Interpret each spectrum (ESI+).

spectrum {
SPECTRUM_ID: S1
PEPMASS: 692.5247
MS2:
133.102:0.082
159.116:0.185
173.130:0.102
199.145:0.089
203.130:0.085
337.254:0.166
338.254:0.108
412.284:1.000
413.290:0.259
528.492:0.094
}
Best ion formula, uncertain: C44H70NO5+. Another ion of the same compound would help confirm this. Estimated probability 0.74. It comes off at 11.4 min.
Annotated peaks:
413.290 = C26H39NO3+•
412.284 = C26H38NO3+
337.254 = C24H33O+
159.116 = C12H15+
133.102 = C10H13+

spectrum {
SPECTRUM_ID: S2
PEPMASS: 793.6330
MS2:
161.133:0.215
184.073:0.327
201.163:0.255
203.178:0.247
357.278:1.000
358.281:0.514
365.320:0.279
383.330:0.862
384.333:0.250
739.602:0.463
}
Neutral losses: 3 H2O to 739.602. By mass alone: 161.133 C12H17+. It comes off at 11.4 min.

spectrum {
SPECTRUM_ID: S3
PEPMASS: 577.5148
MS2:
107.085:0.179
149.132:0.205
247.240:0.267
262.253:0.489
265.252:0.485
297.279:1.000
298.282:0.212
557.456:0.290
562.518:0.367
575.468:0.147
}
By mass alone: 149.132 C11H17+, 107.085 C8H11+. It comes off at 11.4 min.

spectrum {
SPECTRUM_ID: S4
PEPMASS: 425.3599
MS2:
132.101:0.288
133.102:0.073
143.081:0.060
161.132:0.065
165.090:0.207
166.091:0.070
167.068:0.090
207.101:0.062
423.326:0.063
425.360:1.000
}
By mass alone: 161.132 C12H17+, 143.081 C6H11N2O2+. It comes off at 11.5 min.

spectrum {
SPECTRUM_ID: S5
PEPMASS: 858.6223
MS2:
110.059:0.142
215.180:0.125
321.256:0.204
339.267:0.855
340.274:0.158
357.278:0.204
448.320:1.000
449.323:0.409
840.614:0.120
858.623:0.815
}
Neutral losses: H2O to 840.614. It comes off at 11.5 min.

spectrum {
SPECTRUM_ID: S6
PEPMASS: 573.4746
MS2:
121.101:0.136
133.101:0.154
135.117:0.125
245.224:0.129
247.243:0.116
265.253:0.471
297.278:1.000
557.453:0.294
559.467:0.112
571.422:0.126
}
By mass alone: 135.117 C10H15+, 133.101 C10H13+, 121.101 C9H13+. It comes off at 11.6 min.

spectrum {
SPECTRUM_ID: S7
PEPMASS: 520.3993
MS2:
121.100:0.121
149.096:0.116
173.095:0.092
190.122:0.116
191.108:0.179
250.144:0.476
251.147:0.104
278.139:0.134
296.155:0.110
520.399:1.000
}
Unassigned. It comes off at 11.7 min.

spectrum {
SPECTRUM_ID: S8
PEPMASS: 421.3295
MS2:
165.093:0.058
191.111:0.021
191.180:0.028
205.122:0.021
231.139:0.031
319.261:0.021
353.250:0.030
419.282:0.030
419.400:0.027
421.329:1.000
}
Composition C24H46NaO4+; not identified further. Another ion of the same compound would help confirm this. It comes off at 11.8 min.

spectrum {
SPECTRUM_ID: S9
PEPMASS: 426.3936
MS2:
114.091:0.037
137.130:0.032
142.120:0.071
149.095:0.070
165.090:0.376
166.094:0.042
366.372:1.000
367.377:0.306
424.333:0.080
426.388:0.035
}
Best ion formula, uncertain: C26H52NO3+. Estimated probability 0.74. It comes off at 11.9 min.
Annotated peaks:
366.372 = C24H48NO+ (C2H4O2 lost)
165.090 = C10H13O2+
149.095 = C10H13O+

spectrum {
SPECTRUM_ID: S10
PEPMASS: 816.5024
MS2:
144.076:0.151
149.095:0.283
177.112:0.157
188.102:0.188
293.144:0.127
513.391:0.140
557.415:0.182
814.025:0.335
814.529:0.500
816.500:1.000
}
By mass alone: 144.076 C5H10N3O2+. It comes off at 12.1 min.

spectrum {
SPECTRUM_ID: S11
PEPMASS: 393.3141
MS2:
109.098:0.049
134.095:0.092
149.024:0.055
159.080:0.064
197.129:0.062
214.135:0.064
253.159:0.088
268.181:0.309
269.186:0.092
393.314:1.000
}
Tentative formulas, best first: C28H41O+ (40% of fragment height). It comes off at 12.1 min.

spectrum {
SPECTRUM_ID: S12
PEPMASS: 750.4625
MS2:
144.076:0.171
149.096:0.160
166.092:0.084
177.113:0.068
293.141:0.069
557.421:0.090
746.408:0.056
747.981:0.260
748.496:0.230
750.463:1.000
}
By mass alone: 149.096 C10H13O+, 144.076 C5H10N3O2+. It comes off at 12.2 min.

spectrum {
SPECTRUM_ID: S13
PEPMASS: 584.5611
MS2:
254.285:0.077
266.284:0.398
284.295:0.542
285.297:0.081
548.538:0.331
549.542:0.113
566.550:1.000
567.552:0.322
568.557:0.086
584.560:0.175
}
A weak lead: Cer 36:0;O3, C36H73NO4, [M+H]+. Estimated probability 0.93. It comes off at 12.2 min.
Annotated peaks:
584.560 = C36H74NO4+ precursor
566.550 = C36H72NO3+ (H2O lost)
548.538 = C36H70NO2+ (2 H2O lost)
284.295 = C18H38NO+
266.284 = C18H36N+
254.285 = C17H36N+

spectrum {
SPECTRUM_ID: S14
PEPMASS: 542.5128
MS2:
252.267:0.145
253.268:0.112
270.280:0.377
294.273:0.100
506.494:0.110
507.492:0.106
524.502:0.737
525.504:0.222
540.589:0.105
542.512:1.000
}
Likely formula C33H67NO4 ([M+H]+, ion C33H68NO4+). A better scan would help confirm this. Estimated probability 0.92. It comes off at 12.3 min.
Annotated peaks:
542.512 = C33H68NO4+ precursor
524.502 = C33H66NO3+ (H2O lost)
506.494 = C33H64NO2+ (2 H2O lost)
270.280 = C17H36NO+
252.267 = C17H34N+

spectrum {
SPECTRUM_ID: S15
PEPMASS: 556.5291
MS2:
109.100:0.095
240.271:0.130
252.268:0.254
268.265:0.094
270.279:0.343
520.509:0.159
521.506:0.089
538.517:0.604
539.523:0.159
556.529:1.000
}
Likely formula C34H69NO4 ([M+H]+, ion C34H70NO4+). A better scan would help confirm this. Estimated probability 0.88. It comes off at 12.6 min.
Annotated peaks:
556.529 = C34H70NO4+ precursor
538.517 = C34H68NO3+ (H2O lost)
520.509 = C34H66NO2+ (2 H2O lost)
270.279 = C17H36NO+
252.268 = C17H34N+

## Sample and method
Source: Homo sapiens
Acquired on: maXis
Study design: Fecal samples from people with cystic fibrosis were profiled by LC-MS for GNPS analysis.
Material: feces
Clinical group: cystic fibrosis
Project: CF Fecal study
